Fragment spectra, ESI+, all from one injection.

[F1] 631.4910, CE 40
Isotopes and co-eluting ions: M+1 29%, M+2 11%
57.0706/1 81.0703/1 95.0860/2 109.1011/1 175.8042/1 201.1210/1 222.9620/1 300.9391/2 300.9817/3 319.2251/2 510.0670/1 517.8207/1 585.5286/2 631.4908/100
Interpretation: Best ion formula, uncertain: C37H68NaO6+. A better scan would help confirm this. Elutes at 8.9 min.

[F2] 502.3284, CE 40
55.0542/5(C4H7+) 67.0549/15(C5H7+) 69.0706/6(C5H9+) 71.0736/19 81.0705/15(C6H9+) 86.0969/100(C5H12N+) 95.0860/12(C7H11+) 98.9846/8(H4O4P+) 104.1074/5(C5H14NO+) 120.9664/7 125.0019/31 163.0034/6 163.0206/29 184.0807/9 441.1919/9 441.2694/7 459.2010/30 459.2837/23
Interpretation: Best ion formula, uncertain: C26H49NO6P+. Likely class: Glycerophospholipids. The spectrum may be mixed. Elutes at 8.9 min.

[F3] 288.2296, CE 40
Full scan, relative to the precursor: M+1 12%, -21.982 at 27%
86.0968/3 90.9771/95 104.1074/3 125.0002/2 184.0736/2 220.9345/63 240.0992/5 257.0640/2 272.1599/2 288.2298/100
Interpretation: Ion formula C17H31NNaO+; adduct and structure open. Another ion of the same compound would help confirm this. Some main peaks are unassigned, so the spectrum may be mixed. Elutes at 9.0 min.

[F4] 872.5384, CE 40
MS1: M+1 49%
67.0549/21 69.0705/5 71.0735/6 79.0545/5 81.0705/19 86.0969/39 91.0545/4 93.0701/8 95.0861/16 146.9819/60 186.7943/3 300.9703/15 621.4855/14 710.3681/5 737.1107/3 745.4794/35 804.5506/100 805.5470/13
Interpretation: Small ions: 95.0861 C7H11+, 93.0701 C7H9+, 86.0969 C5H12N+, 81.0705 C6H9+, 79.0545 C6H7+, 67.0549 C5H7+. Commonly read as 86.0969 (leucine or isoleucine immonium), though other structures fit. Elutes at 8.9 min.

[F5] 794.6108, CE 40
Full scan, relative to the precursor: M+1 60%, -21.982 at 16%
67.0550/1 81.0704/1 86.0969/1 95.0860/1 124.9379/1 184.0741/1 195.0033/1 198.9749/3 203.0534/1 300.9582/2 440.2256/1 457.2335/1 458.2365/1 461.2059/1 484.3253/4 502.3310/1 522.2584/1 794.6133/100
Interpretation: Ion formula C44H85NNaO9+; adduct and structure open. Another ion of the same compound would help confirm this. Elutes at 8.9 min.

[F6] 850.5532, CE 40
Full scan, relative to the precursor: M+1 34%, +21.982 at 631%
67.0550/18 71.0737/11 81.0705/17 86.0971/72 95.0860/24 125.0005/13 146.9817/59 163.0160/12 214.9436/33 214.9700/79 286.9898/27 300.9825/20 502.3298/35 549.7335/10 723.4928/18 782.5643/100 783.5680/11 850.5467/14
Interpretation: Small ions: 95.0860 C7H11+, 86.0971 C5H12N+, 81.0705 C6H9+, 67.0550 C5H7+. Commonly read as 86.0971 (leucine or isoleucine immonium), though other structures fit. Elutes at 8.9 min.

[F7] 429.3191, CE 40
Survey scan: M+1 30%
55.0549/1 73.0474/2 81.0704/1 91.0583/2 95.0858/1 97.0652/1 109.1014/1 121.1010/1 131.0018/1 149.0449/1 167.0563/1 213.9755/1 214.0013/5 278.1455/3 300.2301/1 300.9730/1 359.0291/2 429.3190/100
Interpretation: Reads as siloxane background ion. Elutes at 8.9 min.

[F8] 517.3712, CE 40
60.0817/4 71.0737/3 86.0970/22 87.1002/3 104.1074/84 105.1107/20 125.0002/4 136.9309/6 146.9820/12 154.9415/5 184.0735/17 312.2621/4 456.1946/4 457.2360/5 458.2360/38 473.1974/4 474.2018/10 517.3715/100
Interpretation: Small ions: 104.1074 C5H14NO+, 86.0970 C5H12N+. Commonly read as 104.1074 (choline), though other structures fit. The spectrum may be mixed. Elutes at 8.9 min.

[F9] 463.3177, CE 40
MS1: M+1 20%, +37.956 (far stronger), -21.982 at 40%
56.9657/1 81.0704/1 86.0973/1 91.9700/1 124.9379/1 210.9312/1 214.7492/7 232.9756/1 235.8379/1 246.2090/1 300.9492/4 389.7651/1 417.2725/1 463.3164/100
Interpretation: Small ions: 86.0973 C5H12N+, 81.0704 C6H9+. Commonly read as 86.0973 (leucine or isoleucine immonium), though other structures fit. Elutes at 9.0 min.

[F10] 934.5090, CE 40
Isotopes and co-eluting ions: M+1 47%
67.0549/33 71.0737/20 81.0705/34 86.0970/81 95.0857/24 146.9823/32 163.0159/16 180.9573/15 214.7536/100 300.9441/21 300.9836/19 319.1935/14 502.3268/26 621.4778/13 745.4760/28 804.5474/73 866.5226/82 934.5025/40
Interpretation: Small ions: 95.0857 C7H11+, 86.0970 C5H12N+, 81.0705 C6H9+, 67.0549 C5H7+. Commonly read as 86.0970 (leucine or isoleucine immonium), though other structures fit. Elutes at 8.9 min.

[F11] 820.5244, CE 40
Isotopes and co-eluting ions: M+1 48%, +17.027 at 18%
67.0548/7(C5H7+) 71.0735/8 86.0970/69(C5H12N+) 146.9820/7(C2H5NaO4P+) 162.9560/55 173.8280/6 214.0965/14 214.1215/100 300.9752/24 319.1938/11(C22H25NO+•) 337.2045/11(C22H27NO2+•) 360.2522/6(C20H35NNaO3+) 637.4641/14 681.8761/7 761.4516/68(C39H72KNaO8P+ (loss of C3H9N))
Interpretation: Best ion formula, uncertain: C42H81KNNaO8P+. Another ion of the same compound would help confirm this. Elutes at 8.9 min.

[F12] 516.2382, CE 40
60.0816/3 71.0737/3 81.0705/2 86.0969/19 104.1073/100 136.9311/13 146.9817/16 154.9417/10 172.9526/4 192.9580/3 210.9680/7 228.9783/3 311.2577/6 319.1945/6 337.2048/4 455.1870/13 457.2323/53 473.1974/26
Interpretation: Small ions: 104.1073 C5H14NO+, 86.0969 C5H12N+. Commonly read as 104.1073 (choline), 86.0969 (leucine or isoleucine immonium), though other structures fit. The spectrum may be mixed. Elutes at 8.9 min.

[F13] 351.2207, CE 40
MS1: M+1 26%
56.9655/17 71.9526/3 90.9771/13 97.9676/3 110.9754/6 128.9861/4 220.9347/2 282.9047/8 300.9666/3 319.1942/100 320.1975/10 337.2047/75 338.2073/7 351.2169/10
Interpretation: Losses from the precursor: CH4O to 319.1942. Candidate ion formulas, none certain: C17H35O5S+ (score 0.31, explains 50%). Elutes at 8.9 min.

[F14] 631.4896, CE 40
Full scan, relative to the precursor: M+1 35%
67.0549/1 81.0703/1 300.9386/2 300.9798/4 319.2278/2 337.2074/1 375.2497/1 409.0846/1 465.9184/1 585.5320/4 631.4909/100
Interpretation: Best ion formula, uncertain: C37H68NaO6+. A better scan would help confirm this. Elutes at 8.9 min.

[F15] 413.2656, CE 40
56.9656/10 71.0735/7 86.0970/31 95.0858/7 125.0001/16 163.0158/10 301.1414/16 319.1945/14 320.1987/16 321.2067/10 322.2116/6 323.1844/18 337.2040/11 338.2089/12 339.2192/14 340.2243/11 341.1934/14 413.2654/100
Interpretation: Small ions: 95.0858 C7H11+, 86.0970 C5H12N+. The spectrum may be mixed. Elutes at 8.9 min.

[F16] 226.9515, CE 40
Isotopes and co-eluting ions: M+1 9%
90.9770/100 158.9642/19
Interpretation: Likely salt cluster ion: C3HO4F3Na3+. Elutes at 9.0 min.

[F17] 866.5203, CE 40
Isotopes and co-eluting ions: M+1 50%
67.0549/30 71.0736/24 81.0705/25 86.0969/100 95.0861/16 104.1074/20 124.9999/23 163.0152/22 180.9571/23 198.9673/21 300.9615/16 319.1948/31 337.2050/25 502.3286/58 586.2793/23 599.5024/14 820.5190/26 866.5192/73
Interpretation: Losses from the precursor: CH2O2 to 820.5190. Small ions: 104.1074 C5H14NO+, 95.0861 C7H11+, 86.0969 C5H12N+, 81.0705 C6H9+, 67.0549 C5H7+. Commonly read as 104.1074 (choline), though other structures fit. Elutes at 9.0 min.

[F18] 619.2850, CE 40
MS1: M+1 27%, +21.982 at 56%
55.0551/6(C4H7+) 57.0342/4(C3H5O+) 67.0549/12(C5H7+) 69.0705/8(C5H9+) 81.0704/14(C6H9+) 83.0858/4 91.0544/3 93.0702/4 95.0861/10(C7H11+) 105.0702/3 107.0856/3 109.1010/4(C8H13+) 142.9381/4 203.0527/6(C6H12NaO6+) 283.0191/100(C6H13NaO9P+) 300.9693/4 337.2740/21(C21H37O3+) 499.3606/16
Interpretation: Likely the lipid LPI 18:2 (C27H49O12P, [M+Na]+). Elutes at 8.9 min.

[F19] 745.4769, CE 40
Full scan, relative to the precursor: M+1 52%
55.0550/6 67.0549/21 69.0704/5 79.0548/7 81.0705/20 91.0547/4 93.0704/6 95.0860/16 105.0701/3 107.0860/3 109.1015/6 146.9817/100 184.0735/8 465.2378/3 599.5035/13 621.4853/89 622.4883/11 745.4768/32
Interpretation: Small ions: 109.1015 C8H13+, 95.0860 C7H11+, 93.0704 C7H9+, 81.0705 C6H9+, 79.0548 C6H7+, 67.0549 C5H7+, 55.0550 C4H7+. Candidate ion formulas, none certain: C41H71NaO8P+ (score 0.11, explains 98%). Elutes at 9.0 min.

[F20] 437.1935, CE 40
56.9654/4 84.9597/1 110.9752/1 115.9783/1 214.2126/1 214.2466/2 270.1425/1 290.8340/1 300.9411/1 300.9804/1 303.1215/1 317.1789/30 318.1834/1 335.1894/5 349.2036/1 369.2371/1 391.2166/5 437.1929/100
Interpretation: Best ion formula, uncertain: C24H30NaO6+. A better scan would help confirm this. The spectrum may be mixed. Elutes at 8.9 min.

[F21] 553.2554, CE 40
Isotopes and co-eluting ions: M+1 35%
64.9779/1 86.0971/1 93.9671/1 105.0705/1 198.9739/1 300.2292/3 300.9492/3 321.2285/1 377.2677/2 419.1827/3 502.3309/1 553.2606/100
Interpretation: Small ions: 105.0705 C8H9+, 86.0971 C5H12N+. Commonly read as 86.0971 (leucine or isoleucine immonium), though other structures fit. Elutes at 8.9 min.

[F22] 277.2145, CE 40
67.0549/33(C5H7+) 69.0705/9(C5H9+) 79.0545/8(C6H7+) 81.0705/53(C6H9+) 93.0704/14(C7H9+) 95.0860/45(C7H11+) 107.0861/18(C8H11+) 109.1015/39(C8H13+) 121.1014/16(C9H13+) 123.1171/13(C9H15+) 135.1169/17(C10H15+) 149.1332/12(C11H17+) 163.1482/12(C12H19+) 173.1343/12 213.9765/45 214.0023/100 243.2118/22 261.2222/61
Interpretation: Best ion formula, uncertain: C18H29O2+. The spectrum may be mixed. Elutes at 8.9 min.

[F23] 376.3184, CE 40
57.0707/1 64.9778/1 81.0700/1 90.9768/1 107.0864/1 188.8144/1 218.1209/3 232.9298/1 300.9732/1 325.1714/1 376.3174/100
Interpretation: Small ions: 107.0864 C8H11+, 81.0700 C6H9+. The spectrum may be mixed. Elutes at 8.9 min.

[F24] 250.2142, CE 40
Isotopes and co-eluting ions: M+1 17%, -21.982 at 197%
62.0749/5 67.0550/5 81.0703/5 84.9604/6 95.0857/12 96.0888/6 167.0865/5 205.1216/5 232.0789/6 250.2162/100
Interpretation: Ion formula C14H29NNaO+; adduct and structure open. Another ion of the same compound would help confirm this. Elutes at 8.9 min.

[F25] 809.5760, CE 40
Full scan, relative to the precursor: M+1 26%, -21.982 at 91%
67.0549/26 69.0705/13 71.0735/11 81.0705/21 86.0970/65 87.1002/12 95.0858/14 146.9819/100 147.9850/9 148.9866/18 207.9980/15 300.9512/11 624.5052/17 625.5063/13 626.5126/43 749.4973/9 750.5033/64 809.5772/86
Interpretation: Losses from the precursor: C3H9N to 750.5033. Small ions: 95.0858 C7H11+, 86.0970 C5H12N+, 81.0705 C6H9+, 69.0705 C5H9+, 67.0549 C5H7+. Commonly read as 86.0970 (leucine or isoleucine immonium), though other structures fit. Elutes at 8.9 min.

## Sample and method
Organism: Triticum aestivum
Mass spectrometer: Thermo Q Exactive HF-X Orbitrap
Sample: method: positive polarity, C18; strain: Zhoumai 22; material: grain; extract: 80% methanol; chromatography: Reversed phase; Thermo Hypersil GOLD C18 (100 x 2.1mm, 1.9um); cultivar: ZM22
Data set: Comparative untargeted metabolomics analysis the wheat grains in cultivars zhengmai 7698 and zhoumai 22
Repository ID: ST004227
